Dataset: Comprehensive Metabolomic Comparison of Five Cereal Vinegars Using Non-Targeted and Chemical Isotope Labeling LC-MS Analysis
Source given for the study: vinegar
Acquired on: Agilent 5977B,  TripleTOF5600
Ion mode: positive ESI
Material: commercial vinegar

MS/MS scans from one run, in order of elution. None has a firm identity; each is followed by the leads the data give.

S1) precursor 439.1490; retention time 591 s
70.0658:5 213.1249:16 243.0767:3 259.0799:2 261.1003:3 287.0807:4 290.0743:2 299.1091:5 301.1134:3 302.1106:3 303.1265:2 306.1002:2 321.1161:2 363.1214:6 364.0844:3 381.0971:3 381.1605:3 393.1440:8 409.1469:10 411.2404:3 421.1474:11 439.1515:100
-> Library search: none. No formula scored well. Losses from the precursor: CH2O2 to 393.1440. Fragments with one fitting formula: 70.0658 C4H8N+. Possible markers: 70.0658 (proline immonium).

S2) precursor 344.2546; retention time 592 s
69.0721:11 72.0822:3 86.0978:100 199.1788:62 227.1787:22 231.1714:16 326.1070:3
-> Best ion formula, uncertain: C17H34N3O4+. This spectrum alone may not be enough to confirm it.

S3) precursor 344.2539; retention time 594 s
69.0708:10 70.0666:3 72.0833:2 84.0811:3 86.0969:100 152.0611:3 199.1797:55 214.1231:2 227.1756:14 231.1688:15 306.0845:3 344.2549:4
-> Tentatively Leu-Ile-Val, CCC(C)C(NC(=O)C(N)CC(C)C)C(=O)NC(C(=O)O)C(C)C or a related isomer (C17H33N3O4, [M+H]+).
Chance of each structure for C17H33N3O4 [M+H]+: Ile-Ile-Val, CCC(C)C(N)C(=O)NC(C(=O)NC(C(=O)O)C(C)C)C(C)CC, p=18%; Leu-Ile-Val, CCC(C)C(NC(=O)C(N)CC(C)C)C(=O)NC(C(=O)O)C(C)C, p=7%; Ile-Leu-Val, CCC(C)C(N)C(=O)NC(CC(C)C)C(=O)NC(C(=O)O)C(C)C, p=7%; Leu-Leu-Val, CC(C)CC(N)C(=O)NC(CC(C)C)C(=O)NC(C(=O)O)C(C)C, p=5%; not listed, p=63%
Fragment ions: 69.0708: C5H9+; 86.0969: C5H12N+; 199.1797: C11H23N2O+; 227.1756: C12H23N2O2+; 344.2549: C17H34N3O4+ precursor

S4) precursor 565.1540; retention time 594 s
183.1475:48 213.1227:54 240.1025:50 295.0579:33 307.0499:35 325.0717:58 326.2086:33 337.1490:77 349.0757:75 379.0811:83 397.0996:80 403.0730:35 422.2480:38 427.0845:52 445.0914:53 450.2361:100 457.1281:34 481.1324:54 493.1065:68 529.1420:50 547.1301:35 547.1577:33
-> Composition C26H29O14+; not identified further. A better scan would help confirm this.

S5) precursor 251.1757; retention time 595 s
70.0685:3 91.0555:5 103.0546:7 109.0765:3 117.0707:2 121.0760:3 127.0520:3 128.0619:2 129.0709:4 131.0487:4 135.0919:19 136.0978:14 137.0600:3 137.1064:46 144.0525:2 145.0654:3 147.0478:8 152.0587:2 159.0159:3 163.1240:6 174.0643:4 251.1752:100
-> Best ion formula, uncertain: C14H23N2O2+.
Fragment ions: 91.0555: C7H7+; 103.0546: C8H7+; 109.0765: C6H9N2+; 117.0707: C9H9+; 121.0760: C7H9N2+; 129.0709: C10H9+; 131.0487: C9H7O+; 135.0919: C8H11N2+; 137.0600: C8H9O2+; 137.1064: C8H13N2+; 163.1240: C10H15N2+; 251.1752: C14H23N2O2+ precursor

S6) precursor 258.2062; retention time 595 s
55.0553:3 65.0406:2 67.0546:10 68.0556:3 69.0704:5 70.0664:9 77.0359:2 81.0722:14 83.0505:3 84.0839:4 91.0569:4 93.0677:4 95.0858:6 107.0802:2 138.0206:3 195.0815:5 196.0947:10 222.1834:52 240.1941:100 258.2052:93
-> Best ion formula, uncertain: C14H28NO3+. A better scan would help confirm this.

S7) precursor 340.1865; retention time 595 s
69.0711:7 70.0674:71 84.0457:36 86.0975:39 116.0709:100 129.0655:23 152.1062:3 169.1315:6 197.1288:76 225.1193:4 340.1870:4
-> Tentatively CCC(C)C(NC(=O)C1CCC(=O)N1)C(=O)N1CCCC1C(=O)O or a related isomer (C16H25N3O5, [M+H]+).
Chance of each structure for C16H25N3O5 [M+H]+: CCC(C)C(NC(=O)C1CCC(=O)N1)C(=O)N1CCCC1C(=O)O, p=43%; CC(C)CC(NC(=O)C1CCC(=O)N1)C(=O)N1CCCC1C(=O)O, p=11%; not listed, p=46%
Fragment ions: 69.0711: C5H9+; 84.0457: C4H6NO+; 86.0975: C5H12N+; 116.0709: C5H10NO2+; 129.0655: C5H9N2O2+; 197.1288: C10H17N2O2+; 340.1870: C16H26N3O5+ precursor

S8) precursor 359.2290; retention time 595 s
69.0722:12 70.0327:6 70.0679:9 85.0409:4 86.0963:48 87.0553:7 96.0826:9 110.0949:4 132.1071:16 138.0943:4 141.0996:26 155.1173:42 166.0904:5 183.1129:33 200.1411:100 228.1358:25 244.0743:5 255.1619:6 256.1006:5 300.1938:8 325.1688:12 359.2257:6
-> Tentatively Asn-Ile-Leu, CCC(C)C(NC(=O)C(N)CC(N)=O)C(=O)NC(CC(C)C)C(=O)O or a related isomer (C16H30N4O5, [M+H]+). Likely class: Polypeptides.
Fragment ions: 85.0409: C3H5N2O+; 86.0963: C5H12N+; 87.0553: C3H7N2O+; 155.1173: C8H15N2O+; 183.1129: C9H15N2O2+; 255.1619: C15H19N4+; 359.2257: C16H31N4O5+ precursor

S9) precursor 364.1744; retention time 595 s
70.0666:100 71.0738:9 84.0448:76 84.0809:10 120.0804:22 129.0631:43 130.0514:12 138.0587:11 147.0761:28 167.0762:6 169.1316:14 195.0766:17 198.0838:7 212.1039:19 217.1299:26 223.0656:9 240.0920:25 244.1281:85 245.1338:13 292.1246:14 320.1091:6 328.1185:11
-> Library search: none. No formula scored well. Fragments with one fitting formula: 147.0761 C5H11N2O3+, 120.0804 C8H10N+, 84.0809 C5H10N+, 84.0448 C4H6NO+. Possible markers: 120.0804 (phenylalanine immonium), 84.0448 (glutamate or glutamine fragment).

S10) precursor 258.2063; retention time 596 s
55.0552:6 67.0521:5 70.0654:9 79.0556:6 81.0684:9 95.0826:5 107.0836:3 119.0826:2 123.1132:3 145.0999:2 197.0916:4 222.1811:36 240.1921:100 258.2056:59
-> Best ion formula, uncertain: C14H28NO3+. A better scan would help confirm this.

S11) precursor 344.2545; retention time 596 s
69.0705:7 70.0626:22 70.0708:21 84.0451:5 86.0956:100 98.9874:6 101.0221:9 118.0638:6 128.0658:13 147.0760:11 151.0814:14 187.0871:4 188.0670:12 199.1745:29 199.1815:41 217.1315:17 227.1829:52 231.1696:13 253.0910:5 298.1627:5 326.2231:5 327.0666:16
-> Tentatively Leu-Ile-Val, CCC(C)C(NC(=O)C(N)CC(C)C)C(=O)NC(C(=O)O)C(C)C or a related isomer (C17H33N3O4, [M+H]+). A better scan would help confirm this.
Chance of each structure for C17H33N3O4 [M+H]+: Ile-Ile-Val, CCC(C)C(N)C(=O)NC(C(=O)NC(C(=O)O)C(C)C)C(C)CC, p=16%; Leu-Ile-Val, CCC(C)C(NC(=O)C(N)CC(C)C)C(=O)NC(C(=O)O)C(C)C, p=7%; Ile-Leu-Val, CCC(C)C(N)C(=O)NC(CC(C)C)C(=O)NC(C(=O)O)C(C)C, p=6%; Leu-Leu-Val, CC(C)CC(N)C(=O)NC(CC(C)C)C(=O)NC(C(=O)O)C(C)C, p=5%; not listed, p=66%
Fragment ions: 69.0705: C5H9+; 84.0451: C4H6NO+; 86.0956: C5H12N+; 147.0760: C5H11N2O3+; 188.0670: C6H10N3O4+; 199.1815: C11H23N2O+; 231.1696: C11H23N2O3+

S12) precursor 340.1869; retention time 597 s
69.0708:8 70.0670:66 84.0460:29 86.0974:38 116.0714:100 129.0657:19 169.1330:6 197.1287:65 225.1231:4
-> Tentatively CCC(C)C(NC(=O)C1CCC(=O)N1)C(=O)N1CCCC1C(=O)O or a related isomer (C16H25N3O5, [M+H]+).
Chance of each structure for C16H25N3O5 [M+H]+: CCC(C)C(NC(=O)C1CCC(=O)N1)C(=O)N1CCCC1C(=O)O, p=43%; CC(C)CC(NC(=O)C1CCC(=O)N1)C(=O)N1CCCC1C(=O)O, p=11%; not listed, p=46%
Fragment ions: 69.0708: C5H9+; 86.0974: C5H12N+; 116.0714: C5H10NO2+; 129.0657: C5H9N2O2+; 169.1330: C9H17N2O+; 197.1287: C10H17N2O2+

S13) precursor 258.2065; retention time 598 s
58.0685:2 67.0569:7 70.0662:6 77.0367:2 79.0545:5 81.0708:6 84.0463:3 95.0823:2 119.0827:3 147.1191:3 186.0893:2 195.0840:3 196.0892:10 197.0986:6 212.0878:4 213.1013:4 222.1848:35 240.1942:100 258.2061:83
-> Best ion formula, uncertain: C14H28NO3+. A better scan would help confirm this.

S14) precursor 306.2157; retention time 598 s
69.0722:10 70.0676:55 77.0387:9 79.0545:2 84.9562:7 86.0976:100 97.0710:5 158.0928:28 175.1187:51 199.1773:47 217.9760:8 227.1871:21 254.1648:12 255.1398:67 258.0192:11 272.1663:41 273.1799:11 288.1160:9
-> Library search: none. No formula scored well. Fragments with one fitting formula: 86.0976 C5H12N+, 77.0387 C6H5+. Possible markers: 86.0976 (leucine or isoleucine immonium).

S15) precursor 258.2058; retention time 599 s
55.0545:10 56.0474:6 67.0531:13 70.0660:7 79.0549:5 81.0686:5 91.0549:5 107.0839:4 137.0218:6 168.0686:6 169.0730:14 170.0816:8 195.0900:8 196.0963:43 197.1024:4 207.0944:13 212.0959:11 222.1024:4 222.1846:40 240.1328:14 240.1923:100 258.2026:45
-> Likely formula C14H27NO3 ([M+H]+, ion C14H28NO3+).

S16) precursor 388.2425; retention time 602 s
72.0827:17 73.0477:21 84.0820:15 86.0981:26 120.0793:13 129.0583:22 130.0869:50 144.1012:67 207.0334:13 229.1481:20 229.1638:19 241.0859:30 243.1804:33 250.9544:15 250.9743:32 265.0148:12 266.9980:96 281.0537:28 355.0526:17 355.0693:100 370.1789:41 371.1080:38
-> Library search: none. No formula scored well. Fragments with one fitting formula: 130.0869 C6H12NO2+, 84.0820 C5H10N+.

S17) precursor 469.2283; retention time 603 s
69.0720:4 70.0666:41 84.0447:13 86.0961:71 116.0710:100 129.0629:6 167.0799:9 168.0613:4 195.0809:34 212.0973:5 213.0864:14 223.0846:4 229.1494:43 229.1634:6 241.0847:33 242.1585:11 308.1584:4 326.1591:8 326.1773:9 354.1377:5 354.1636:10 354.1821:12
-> Likely formula C21H32N4O8 ([M+H]+, ion C21H33N4O8+). Likely class: Polypeptides.
Chance of each structure for C21H34N4O9 [M+H-H2O]+: CCC(C)C(NC(=O)C(CCC(=O)O)NC(=O)C(N)CCC(=O)O)C(=O)N1CCCC1C(=O)O (in silico), p=14%; not listed, p=86%
Fragment ions: 84.0447: C4H6NO+; 86.0961: C5H12N+; 116.0710: C5H10NO2+; 195.0809: C14H11O+; 213.0864: C9H13N2O4+; 326.1591: C16H24NO6+; 326.1773: C20H24NO3+; 354.1821: C20H24N3O3+

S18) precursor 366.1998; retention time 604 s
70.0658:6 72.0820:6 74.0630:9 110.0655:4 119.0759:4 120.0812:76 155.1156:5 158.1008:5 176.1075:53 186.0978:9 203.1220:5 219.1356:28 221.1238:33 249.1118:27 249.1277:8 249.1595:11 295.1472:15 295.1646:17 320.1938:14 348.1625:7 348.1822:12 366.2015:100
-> Likely formula C16H29N3O5 ([M+Na]+, ion C16H29N3NaO5+). This ion alone may not settle the call.
Fragment ions: 70.0658: C4H8N+; 72.0820: C4H10N+; 120.0812: C8H10N+; 155.1156: C6H16N2NaO+; 176.1075: C11H14NO+; 320.1938: C15H27N3NaO3+; 366.2015: C16H29N3NaO5+ precursor

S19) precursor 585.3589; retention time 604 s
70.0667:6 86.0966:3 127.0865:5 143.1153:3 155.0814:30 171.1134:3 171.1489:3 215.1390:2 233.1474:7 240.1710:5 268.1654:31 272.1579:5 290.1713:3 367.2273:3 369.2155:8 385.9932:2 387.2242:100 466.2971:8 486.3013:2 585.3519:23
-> Best ion formula, uncertain: C27H49N6O8+. This ion alone may not settle the call.
Fragment ions: 127.0865: C6H11N2O+; 155.0814: C7H11N2O2+; 240.1710: C12H22N3O2+; 268.1654: C13H22N3O3+; 272.1579: C7H22N5O6+; 369.2155: C17H29N4O5+; 387.2242: C17H31N4O6+

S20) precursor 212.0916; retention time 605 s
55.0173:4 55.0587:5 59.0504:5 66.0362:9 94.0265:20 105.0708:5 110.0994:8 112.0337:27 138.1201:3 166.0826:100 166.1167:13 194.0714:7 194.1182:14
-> Composition C10H14NO4+; not identified further. A better scan would help confirm this.

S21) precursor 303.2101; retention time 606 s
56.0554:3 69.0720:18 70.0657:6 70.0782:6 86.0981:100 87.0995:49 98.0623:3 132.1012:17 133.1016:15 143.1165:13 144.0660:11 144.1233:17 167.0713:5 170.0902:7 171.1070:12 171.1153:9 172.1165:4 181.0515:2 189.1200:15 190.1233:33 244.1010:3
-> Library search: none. No formula scored well. Fragments with one fitting formula: 133.1016 C10H13+, 70.0657 C4H8N+.

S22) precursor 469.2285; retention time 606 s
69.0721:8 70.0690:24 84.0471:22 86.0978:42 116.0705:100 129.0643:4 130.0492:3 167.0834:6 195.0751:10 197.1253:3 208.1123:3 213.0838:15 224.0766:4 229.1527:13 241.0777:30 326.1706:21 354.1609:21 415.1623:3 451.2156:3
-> Likely formula C21H32N4O8 ([M+H]+, ion C21H33N4O8+).
Chance of each structure for C21H34N4O9 [M+H-H2O]+: CCC(C)C(NC(=O)C(CCC(=O)O)NC(=O)C(N)CCC(=O)O)C(=O)N1CCCC1C(=O)O (in silico), p=14%; not listed, p=86%
Fragment ions: 116.0705: C5H10NO2+; 213.0838: C4H13N4O6+; 326.1706: C15H24N3O5+
